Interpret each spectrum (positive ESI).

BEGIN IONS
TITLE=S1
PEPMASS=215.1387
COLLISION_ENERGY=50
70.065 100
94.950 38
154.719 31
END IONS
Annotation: The ion is C10H19N2O3+. A better scan would help confirm this. tR 6.2 min.
Annotated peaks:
  70.065: C4H8N+

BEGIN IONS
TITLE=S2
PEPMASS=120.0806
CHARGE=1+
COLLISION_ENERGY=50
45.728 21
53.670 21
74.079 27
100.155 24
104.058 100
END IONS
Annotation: The ion is C8H10N+. A better scan would help confirm this. Some main peaks are unassigned, so the spectrum may be mixed. tR 4.7 min.

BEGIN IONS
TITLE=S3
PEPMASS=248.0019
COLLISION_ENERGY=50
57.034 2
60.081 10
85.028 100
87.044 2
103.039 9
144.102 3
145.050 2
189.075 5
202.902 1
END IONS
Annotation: Ranked ion formulas (unconfirmed): C6H11NNaO4S2+ (80% of fragment height). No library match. The spectrum may be mixed. tR 6.3 min.

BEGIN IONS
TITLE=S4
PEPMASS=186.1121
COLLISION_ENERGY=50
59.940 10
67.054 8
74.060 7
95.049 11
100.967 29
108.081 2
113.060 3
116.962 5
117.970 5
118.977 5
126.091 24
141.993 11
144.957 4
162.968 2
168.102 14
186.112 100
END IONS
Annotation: The ion is C9H16NO3+. A better scan would help confirm this. tR 6.0 min.

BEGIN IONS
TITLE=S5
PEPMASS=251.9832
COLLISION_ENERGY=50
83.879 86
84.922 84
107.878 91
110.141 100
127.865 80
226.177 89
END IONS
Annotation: Reads as inorganic or metal-containing ion. tR 6.3 min.

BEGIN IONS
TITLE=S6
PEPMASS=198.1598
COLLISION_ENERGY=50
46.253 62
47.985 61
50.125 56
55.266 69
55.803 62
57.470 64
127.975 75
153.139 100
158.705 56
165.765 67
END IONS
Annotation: Best ion formula, uncertain: C10H20N3O+. A better scan would help confirm this. Some main peaks are unassigned, so the spectrum may be mixed. The spectrum may be mixed. tR 4.7 min.

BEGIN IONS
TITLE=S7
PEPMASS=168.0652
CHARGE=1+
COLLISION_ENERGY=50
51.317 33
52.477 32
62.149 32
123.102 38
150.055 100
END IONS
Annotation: The ion is C8H10NO3+. A better scan would help confirm this. Some main peaks are unassigned, so the spectrum may be mixed. tR 4.5 min.

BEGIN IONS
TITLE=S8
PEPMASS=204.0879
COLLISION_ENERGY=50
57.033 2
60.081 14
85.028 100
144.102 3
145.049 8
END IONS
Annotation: No confident formula. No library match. The spectrum may be mixed. tR 5.2 min.

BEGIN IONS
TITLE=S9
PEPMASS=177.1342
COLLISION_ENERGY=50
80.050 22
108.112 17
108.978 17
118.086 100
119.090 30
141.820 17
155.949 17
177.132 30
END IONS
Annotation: No confident formula. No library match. The spectrum may be mixed. tR 6.1 min.

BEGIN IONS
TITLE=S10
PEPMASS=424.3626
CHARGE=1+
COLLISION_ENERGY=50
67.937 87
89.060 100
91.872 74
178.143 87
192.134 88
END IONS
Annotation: Best ion formula, uncertain: C22H50NO6+. tR 6.5 min.

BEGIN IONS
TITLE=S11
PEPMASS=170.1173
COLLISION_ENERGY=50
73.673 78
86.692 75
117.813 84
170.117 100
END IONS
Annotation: Best ion formula, uncertain: C9H16NO2+. A better scan would help confirm this. Some main peaks are unassigned, so the spectrum may be mixed. tR 8.2 min.

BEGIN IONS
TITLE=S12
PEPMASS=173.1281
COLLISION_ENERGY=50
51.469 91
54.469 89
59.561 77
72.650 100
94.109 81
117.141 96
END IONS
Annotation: The ion is C8H17N2O2+. Another ion of the same compound would help confirm this. Some main peaks are unassigned, so the spectrum may be mixed. The spectrum may be mixed. tR 5.1 min.

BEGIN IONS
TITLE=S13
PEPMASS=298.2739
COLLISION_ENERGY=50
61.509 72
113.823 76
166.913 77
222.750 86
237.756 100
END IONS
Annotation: Best ion formula, uncertain: C18H36NO2+. Some main peaks are unassigned, so the spectrum may be mixed. tR 5.1 min.

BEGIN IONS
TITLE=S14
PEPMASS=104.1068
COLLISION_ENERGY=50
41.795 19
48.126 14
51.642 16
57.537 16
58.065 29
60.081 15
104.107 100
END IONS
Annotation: The ion is C5H14NO+. The spectrum may be mixed. tR 7.5 min.

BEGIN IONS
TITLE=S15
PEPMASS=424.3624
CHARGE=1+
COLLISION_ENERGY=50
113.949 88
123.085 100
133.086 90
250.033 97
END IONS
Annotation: Best ion formula, uncertain: C22H50NO6+. Some main peaks are unassigned, so the spectrum may be mixed. tR 7.0 min.

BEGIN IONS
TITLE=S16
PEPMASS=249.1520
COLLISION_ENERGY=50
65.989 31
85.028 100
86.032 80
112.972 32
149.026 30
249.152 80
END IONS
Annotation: The ion is C11H22NO5+. What was isolated is the M+1 isotope of that ion. tR 6.2 min.

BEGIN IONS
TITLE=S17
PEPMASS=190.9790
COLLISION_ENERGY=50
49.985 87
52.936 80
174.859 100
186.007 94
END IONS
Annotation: Reads as inorganic or metal-containing ion. tR 7.4 min.

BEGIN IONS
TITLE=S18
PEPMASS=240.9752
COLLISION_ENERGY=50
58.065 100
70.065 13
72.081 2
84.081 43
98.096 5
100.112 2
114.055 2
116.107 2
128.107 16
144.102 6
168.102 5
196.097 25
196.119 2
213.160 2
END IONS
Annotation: No confident formula. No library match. The spectrum may be mixed. tR 7.2 min.

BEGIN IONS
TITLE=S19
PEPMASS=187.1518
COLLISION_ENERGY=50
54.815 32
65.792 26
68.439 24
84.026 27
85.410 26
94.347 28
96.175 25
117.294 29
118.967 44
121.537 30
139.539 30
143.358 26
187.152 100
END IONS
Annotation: The ion is C10H20NO2+. What was isolated is the M+1 isotope of that ion. The spectrum may be mixed. tR 4.1 min.

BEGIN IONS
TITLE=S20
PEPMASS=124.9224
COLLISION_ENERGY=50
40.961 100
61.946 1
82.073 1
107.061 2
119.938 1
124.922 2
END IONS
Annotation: Reads as inorganic or metal-containing ion. tR 7.8 min.

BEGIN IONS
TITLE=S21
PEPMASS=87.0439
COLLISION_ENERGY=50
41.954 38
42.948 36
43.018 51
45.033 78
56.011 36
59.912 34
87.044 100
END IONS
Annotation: Likely formula C4H6O2 ([M+H]+, ion C4H7O2+). tR 7.7 min.

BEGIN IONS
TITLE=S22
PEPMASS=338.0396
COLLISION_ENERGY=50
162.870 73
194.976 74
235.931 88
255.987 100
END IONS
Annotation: Reads as inorganic or metal-containing ion. tR 7.7 min.

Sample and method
Instrument: Thermo Orbitrap Exploris 240
Run type: pooled QC
Sample: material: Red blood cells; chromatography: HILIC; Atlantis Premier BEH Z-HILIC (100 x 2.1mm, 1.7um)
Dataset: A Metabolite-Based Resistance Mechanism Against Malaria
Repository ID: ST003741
